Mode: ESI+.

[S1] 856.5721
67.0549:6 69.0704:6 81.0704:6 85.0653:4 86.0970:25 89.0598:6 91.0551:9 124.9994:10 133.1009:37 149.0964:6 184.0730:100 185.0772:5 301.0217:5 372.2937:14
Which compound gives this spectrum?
Small ions: 149.0964 C10H13O+, 133.1009 C10H13+, 91.0551 C7H7+, 89.0598 C4H9O2+, 86.0970 C5H12N+, 81.0704 C6H9+, 69.0704 C5H9+, 67.0549 C5H7+. No confident formula. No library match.

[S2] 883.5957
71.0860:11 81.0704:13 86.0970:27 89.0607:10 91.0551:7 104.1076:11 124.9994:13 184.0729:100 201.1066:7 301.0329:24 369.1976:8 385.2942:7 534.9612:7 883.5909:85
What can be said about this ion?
Small ions: 104.1076 C5H14NO+, 91.0551 C7H7+, 86.0970 C5H12N+, 81.0704 C6H9+, 71.0860 C5H11+. No confident formula. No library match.

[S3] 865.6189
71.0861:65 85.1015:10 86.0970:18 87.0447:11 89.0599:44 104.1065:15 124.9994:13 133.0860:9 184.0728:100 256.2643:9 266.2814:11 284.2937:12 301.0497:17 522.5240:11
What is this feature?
Small ions: 133.0860 C6H13O3+, 104.1065 C5H14NO+, 89.0599 C4H9O2+, 87.0447 C4H7O2+, 86.0970 C5H12N+, 85.1015 C6H13+, 71.0861 C5H11+. No confident formula. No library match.

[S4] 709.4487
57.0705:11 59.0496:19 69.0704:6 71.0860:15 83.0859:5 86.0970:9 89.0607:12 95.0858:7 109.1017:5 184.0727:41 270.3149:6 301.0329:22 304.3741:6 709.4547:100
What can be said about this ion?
Small ions: 109.1017 C8H13+, 95.0858 C7H11+, 86.0970 C5H12N+, 83.0859 C6H11+, 71.0860 C5H11+, 69.0704 C5H9+, 59.0496 C3H7O+, 57.0705 C4H9+. No confident formula. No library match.

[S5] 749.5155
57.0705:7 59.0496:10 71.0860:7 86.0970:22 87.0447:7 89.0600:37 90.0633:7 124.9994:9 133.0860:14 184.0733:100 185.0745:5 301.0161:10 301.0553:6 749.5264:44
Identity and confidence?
Small ions: 133.0860 C6H13O3+, 89.0600 C4H9O2+, 87.0447 C4H7O2+, 86.0970 C5H12N+, 71.0860 C5H11+, 59.0496 C3H7O+, 57.0705 C4H9+. No confident formula. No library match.

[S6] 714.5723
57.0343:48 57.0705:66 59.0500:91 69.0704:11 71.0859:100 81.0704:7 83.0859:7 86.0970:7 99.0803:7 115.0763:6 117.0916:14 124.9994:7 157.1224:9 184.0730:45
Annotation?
Small ions: 157.1224 C9H17O2+, 117.0916 C6H13O2+, 86.0970 C5H12N+, 83.0859 C6H11+, 81.0704 C6H9+, 71.0859 C5H11+, 69.0704 C5H9+, 57.0705 C4H9+, 57.0343 C3H5O+. No confident formula. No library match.

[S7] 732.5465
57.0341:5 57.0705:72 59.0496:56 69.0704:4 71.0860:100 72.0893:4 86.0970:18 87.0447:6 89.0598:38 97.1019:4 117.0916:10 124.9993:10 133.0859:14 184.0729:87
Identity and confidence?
Small ions: 133.0859 C6H13O3+, 117.0916 C6H13O2+, 89.0598 C4H9O2+, 87.0447 C4H7O2+, 86.0970 C5H12N+, 71.0860 C5H11+, 59.0496 C3H7O+, 57.0705 C4H9+, 57.0341 C3H5O+. No confident formula. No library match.

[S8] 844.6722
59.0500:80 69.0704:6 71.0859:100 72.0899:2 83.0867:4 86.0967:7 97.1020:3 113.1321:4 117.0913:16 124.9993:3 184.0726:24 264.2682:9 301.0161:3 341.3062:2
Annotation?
Small ions: 117.0913 C6H13O2+, 86.0967 C5H12N+, 71.0859 C5H11+, 69.0704 C5H9+, 59.0500 C3H7O+. No confident formula. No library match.

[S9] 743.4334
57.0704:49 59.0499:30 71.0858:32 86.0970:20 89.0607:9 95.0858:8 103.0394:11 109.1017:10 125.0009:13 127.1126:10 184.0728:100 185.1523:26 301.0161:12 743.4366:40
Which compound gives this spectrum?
Small ions: 127.1126 C8H15O+, 109.1017 C8H13+, 103.0394 C4H7O3+, 95.0858 C7H11+, 86.0970 C5H12N+, 71.0858 C5H11+, 59.0499 C3H7O+, 57.0704 C4H9+. No confident formula. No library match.

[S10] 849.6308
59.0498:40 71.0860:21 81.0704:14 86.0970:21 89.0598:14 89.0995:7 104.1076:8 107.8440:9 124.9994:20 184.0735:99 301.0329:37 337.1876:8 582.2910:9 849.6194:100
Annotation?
Small ions: 104.1076 C5H14NO+, 89.0598 C4H9O2+, 86.0970 C5H12N+, 81.0704 C6H9+, 71.0860 C5H11+, 59.0498 C3H7O+. No confident formula. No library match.

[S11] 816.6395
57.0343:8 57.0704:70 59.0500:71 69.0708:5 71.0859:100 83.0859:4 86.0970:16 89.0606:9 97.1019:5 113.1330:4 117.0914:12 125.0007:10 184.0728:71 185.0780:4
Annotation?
Small ions: 117.0914 C6H13O2+, 97.1019 C7H13+, 89.0606 C4H9O2+, 86.0970 C5H12N+, 71.0859 C5H11+, 57.0704 C4H9+, 57.0343 C3H5O+. No confident formula. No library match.

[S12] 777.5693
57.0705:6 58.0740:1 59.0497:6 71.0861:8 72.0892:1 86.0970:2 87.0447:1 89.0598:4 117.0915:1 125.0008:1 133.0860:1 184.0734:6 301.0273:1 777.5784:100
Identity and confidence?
Small ions: 133.0860 C6H13O3+, 117.0915 C6H13O2+, 89.0598 C4H9O2+, 87.0447 C4H7O2+, 86.0970 C5H12N+, 71.0861 C5H11+, 59.0497 C3H7O+, 57.0705 C4H9+. No confident formula. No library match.

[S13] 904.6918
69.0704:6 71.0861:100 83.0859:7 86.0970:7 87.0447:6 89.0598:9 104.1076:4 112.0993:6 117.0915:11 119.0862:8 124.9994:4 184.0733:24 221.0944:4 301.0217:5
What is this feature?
Small ions: 119.0862 C9H11+, 117.0915 C6H13O2+, 89.0598 C4H9O2+, 87.0447 C4H7O2+, 86.0970 C5H12N+, 83.0859 C6H11+, 71.0861 C5H11+, 69.0704 C5H9+. No confident formula. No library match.

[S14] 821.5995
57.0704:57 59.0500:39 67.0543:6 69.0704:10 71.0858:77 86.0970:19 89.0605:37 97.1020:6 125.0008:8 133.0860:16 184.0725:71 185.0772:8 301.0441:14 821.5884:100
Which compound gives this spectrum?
Small ions: 133.0860 C6H13O3+, 97.1020 C7H13+, 89.0605 C4H9O2+, 86.0970 C5H12N+, 71.0858 C5H11+, 69.0704 C5H9+, 67.0543 C5H7+, 59.0500 C3H7O+, 57.0704 C4H9+. No confident formula. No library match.

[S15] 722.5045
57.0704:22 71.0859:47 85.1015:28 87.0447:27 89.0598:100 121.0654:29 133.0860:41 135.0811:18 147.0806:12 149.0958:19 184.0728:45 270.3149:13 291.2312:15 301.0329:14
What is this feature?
Small ions: 135.0811 C9H11O+, 133.0860 C6H13O3+, 121.0654 C8H9O+, 89.0598 C4H9O2+, 87.0447 C4H7O2+, 85.1015 C6H13+, 71.0859 C5H11+, 57.0704 C4H9+. No confident formula. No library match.

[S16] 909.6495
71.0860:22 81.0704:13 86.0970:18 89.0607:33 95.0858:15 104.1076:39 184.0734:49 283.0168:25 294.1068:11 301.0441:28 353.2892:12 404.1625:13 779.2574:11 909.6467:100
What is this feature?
Small ions: 104.1076 C5H14NO+, 95.0858 C7H11+, 86.0970 C5H12N+, 81.0704 C6H9+, 71.0860 C5H11+. No confident formula. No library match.

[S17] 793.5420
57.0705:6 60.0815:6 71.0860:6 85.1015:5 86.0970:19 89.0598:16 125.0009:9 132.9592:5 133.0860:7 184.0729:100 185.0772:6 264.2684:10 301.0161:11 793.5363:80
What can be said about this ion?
Small ions: 133.0860 C6H13O3+, 89.0598 C4H9O2+, 86.0970 C5H12N+, 85.1015 C6H13+, 71.0860 C5H11+, 60.0815 C3H10N+, 57.0705 C4H9+. No confident formula. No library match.

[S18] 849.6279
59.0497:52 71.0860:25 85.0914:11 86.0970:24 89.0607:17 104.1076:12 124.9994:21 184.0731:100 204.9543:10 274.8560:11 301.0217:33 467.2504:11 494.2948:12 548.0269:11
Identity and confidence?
Small ions: 104.1076 C5H14NO+, 86.0970 C5H12N+, 71.0860 C5H11+, 59.0497 C3H7O+. No confident formula. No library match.

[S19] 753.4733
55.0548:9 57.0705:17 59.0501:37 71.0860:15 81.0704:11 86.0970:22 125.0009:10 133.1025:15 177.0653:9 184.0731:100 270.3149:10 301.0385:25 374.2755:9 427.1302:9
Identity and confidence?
Small ions: 86.0970 C5H12N+, 81.0704 C6H9+, 71.0860 C5H11+, 57.0705 C4H9+, 55.0548 C4H7+. No confident formula. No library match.

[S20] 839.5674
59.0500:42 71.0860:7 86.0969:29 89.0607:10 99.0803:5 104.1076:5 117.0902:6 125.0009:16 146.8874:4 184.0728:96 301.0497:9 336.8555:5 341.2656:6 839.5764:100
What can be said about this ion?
Small ions: 86.0969 C5H12N+, 71.0860 C5H11+. No confident formula. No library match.

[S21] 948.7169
67.0549:4 69.0704:7[C5H9+] 71.0859:100[C5H11+] 72.0892:3 81.0704:4[C6H9+] 83.0859:6[C6H11+] 87.0447:4 89.0607:11[C4H9O2+] 97.1010:4 104.1076:4 117.0913:13[C6H13O2+] 133.0860:4[C6H13O3+] 184.0732:7 301.0441:6
Which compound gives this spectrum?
Tentative composition C48H102NO16+.
Chance of each structure for C48H98O16 [M+NH4]+: CCCCCCCCCCCCCCCCCCOCCOCCOCCOCCOCCOCCOCCOCCOCCOCCOCCOCCOCCOCCOCCO: 7% | CCCCCCCCCCCCCCCCOCCOCCOCCOCCOCCOCCOCCOCCOCCOCCOCCOCCOCCOCCOCCOCC (in silico): 5% | none of these: 88%

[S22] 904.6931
69.0704:5[C5H9+] 71.0859:100[C5H11+] 83.0859:5[C6H11+] 86.0970:8 89.0607:9[C4H9O2+] 97.1020:3 104.1076:4 113.1334:4 115.0763:4[C6H11O2+] 117.0914:15[C6H13O2+] 119.0859:11[C9H11+] 133.0860:4[C6H13O3+] 184.0729:29[C9H12O4+•] 301.0497:6
Annotation?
Tentative composition C46H98NO15+. The call may need more than this one scan.
Chance of each structure for C46H94O15 [M+NH4]+: CCCCCCCCCCCCCCCCCCOCCOCCOCCOCCOCCOCCOCCOCCOCCOCCOCCOCCOCCOCCO: 26% | none of these: 74%

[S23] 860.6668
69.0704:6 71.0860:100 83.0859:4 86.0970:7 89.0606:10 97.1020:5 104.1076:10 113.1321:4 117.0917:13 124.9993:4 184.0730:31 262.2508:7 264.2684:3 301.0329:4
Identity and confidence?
Small ions: 117.0917 C6H13O2+, 104.1076 C5H14NO+, 97.1020 C7H13+, 86.0970 C5H12N+, 71.0860 C5H11+, 69.0704 C5H9+. No confident formula. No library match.

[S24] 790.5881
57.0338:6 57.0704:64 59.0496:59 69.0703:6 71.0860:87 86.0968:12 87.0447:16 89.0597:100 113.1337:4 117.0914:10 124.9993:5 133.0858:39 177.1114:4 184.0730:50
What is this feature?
Small ions: 117.0914 C6H13O2+, 89.0597 C4H9O2+, 87.0447 C4H7O2+, 86.0968 C5H12N+, 71.0860 C5H11+, 69.0703 C5H9+, 59.0496 C3H7O+, 57.0704 C4H9+, 57.0338 C3H5O+. No confident formula. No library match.

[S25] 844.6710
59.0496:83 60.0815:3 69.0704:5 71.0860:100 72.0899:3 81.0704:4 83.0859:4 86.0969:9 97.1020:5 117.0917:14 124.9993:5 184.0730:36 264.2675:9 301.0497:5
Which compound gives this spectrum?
Small ions: 117.0917 C6H13O2+, 97.1020 C7H13+, 86.0969 C5H12N+, 71.0860 C5H11+, 69.0704 C5H9+, 59.0496 C3H7O+. No confident formula. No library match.

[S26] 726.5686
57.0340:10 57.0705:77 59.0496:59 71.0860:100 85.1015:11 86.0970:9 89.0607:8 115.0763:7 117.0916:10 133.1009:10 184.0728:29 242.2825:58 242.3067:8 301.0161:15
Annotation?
Small ions: 133.1009 C10H13+, 117.0916 C6H13O2+, 86.0970 C5H12N+, 85.1015 C6H13+, 71.0860 C5H11+, 59.0496 C3H7O+, 57.0705 C4H9+, 57.0340 C3H5O+. Ranked ion formulas (unconfirmed): C45H76NO6+ 0.10. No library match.

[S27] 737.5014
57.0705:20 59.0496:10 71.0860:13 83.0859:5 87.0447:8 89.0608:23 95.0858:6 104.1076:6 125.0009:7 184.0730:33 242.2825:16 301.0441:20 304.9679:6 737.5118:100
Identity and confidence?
Small ions: 104.1076 C5H14NO+, 95.0858 C7H11+, 87.0447 C4H7O2+, 83.0859 C6H11+, 71.0860 C5H11+, 59.0496 C3H7O+, 57.0705 C4H9+. No confident formula. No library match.

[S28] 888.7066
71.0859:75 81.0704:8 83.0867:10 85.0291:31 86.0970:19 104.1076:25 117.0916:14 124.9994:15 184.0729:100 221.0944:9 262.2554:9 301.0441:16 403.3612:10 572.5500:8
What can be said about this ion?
Small ions: 117.0916 C6H13O2+, 104.1076 C5H14NO+, 86.0970 C5H12N+, 85.0291 C4H5O2+, 81.0704 C6H9+, 71.0859 C5H11+. No confident formula. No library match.

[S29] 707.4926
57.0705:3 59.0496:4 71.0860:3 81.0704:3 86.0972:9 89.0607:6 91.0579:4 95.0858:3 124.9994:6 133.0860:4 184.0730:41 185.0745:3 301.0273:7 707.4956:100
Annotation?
Small ions: 133.0860 C6H13O3+, 95.0858 C7H11+, 86.0972 C5H12N+, 81.0704 C6H9+, 71.0860 C5H11+, 59.0496 C3H7O+, 57.0705 C4H9+. No confident formula. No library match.

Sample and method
Organism listed for the study: Rattus norvegicus
Mass spectrometer: Thermo Q Exactive HF-X Orbitrap
Method: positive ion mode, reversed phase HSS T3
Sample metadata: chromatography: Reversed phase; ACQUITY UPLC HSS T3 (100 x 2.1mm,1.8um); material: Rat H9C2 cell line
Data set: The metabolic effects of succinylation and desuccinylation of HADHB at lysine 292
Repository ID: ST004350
